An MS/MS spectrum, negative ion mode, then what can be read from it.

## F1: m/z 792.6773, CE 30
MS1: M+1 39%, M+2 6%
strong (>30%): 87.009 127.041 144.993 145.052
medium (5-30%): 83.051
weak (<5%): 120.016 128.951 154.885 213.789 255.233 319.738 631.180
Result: Small ions: 87.009 C3H3O3-, 83.051 C5H7O-. No formula scored well. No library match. tR 1493 s.

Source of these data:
Organism: Homo sapiens
Instrument: Thermo Q Exactive Orbitrap
Preparation in this study: Cells scraped, lipids extracted with methanol/MTBE/water, upper phase dried; reversed-phase C18 LC on Thermo Q Exactive Orbitrap with positive/negative polarity switching.
Strain: MiaPaCa-2
Extract: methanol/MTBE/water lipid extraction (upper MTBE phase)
Material: pancreatic cancer cells
This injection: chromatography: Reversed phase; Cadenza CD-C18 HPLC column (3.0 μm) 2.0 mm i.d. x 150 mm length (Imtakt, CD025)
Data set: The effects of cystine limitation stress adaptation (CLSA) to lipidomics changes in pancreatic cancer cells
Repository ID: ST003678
